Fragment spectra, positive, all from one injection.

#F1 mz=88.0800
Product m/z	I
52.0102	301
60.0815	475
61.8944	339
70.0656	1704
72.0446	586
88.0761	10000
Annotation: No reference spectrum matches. No formula scored well. Eluted at 718 s.

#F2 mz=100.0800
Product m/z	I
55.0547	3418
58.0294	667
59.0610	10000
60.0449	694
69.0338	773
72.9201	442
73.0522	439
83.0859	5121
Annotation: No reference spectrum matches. No formula scored well. Eluted at 832 s.

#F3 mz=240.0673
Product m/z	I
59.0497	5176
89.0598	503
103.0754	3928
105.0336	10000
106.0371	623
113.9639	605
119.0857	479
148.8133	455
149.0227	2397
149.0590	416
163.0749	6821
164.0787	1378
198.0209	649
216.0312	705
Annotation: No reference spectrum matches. Candidate ion formulas, none certain: C11H14NO3S+ 0.50. By mass alone: 89.0598 C4H9O2+, 59.0497 C3H7O+. Eluted at 880 s.

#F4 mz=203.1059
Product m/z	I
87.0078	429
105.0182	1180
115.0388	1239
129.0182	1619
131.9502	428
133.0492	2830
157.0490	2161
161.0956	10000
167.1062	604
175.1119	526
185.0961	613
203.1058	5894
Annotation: Tentative composition C13H15O2+. (p = 0.52). Eluted at 590 s.
Fragment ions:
  161.0956 = C11H13O+ (C2H2O lost)
  175.1119 = C12H15O+ (CO lost)
  185.0961 = C13H13O+ (H2O lost)
  203.1058 = C13H15O2+ precursor
Possible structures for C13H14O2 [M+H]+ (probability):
  CC(=O)c1ccc2c(c1)C=CC(C)(C)O2 (0.10)
  octadecanoyl-[ACP], C=C(C)C1Cc2cc(C(C)=O)ccc2O1 (0.08)
  none of these (0.82)

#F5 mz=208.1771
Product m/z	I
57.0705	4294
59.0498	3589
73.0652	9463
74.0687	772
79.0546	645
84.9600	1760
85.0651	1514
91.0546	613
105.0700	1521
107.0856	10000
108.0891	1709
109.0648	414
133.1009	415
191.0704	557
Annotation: The ion is C14H23O+. What was isolated is the M+1 isotope of that ion. (p = 0.98). Eluted at 552 s.

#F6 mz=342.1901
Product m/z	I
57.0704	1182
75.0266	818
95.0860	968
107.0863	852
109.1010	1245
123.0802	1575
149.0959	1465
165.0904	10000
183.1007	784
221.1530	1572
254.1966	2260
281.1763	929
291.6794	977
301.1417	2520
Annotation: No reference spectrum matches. Candidate ion formulas, none certain: C17H28NO6+ 0.46. By mass alone: 109.1010 C8H13+, 107.0863 C8H11+, 95.0860 C7H11+, 57.0704 C4H9+. Eluted at 562 s.

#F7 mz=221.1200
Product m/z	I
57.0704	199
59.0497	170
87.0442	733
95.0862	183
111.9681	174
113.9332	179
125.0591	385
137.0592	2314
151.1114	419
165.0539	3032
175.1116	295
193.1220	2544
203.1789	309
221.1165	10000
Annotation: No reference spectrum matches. No formula scored well. By mass alone: 87.0442 C4H7O2+, 59.0497 C3H7O+, 57.0704 C4H9+. Eluted at 573 s.

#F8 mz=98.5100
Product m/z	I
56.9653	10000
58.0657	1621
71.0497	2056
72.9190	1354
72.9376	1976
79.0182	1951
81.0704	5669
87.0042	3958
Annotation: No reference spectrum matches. No formula scored well. Eluted at 855 s.

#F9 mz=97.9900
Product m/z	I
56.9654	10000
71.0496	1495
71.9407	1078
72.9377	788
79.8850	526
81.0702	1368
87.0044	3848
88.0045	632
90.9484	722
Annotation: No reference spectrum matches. No formula scored well. Eluted at 854 s.

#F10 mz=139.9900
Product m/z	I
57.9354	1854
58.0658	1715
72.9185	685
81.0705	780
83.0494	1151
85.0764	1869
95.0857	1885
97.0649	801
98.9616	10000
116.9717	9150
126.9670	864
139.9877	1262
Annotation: Reads as inorganic or metal-containing ion. (p = 0.80). Eluted at 844 s.

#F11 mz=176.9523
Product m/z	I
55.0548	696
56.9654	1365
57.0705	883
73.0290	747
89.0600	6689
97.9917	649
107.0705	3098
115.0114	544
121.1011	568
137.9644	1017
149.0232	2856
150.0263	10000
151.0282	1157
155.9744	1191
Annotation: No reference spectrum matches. No formula scored well. Eluted at 848 s.

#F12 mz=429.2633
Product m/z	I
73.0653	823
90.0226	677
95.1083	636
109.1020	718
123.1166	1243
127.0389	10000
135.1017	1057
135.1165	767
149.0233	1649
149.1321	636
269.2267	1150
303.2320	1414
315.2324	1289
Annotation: Tentative composition C26H37O5+. (p = 0.58). Eluted at 597 s.
Fragment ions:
  73.0653 = C4H9O+
  109.1020 = C8H13+
  123.1166 = C9H15+
  127.0389 = C6H7O3+
  135.1017 = C6H15O3+
  135.1165 = C10H15+
  149.0233 = C8H5O3+
  149.1321 = C11H17+
  269.2267 = C20H29+
  303.2320 = C20H31O2+
  315.2324 = C21H31O2+

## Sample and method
The study covers: Bacteria, Fungi
Acquired on: Q Exactive Plus
Material: building material coupon swab
Setting: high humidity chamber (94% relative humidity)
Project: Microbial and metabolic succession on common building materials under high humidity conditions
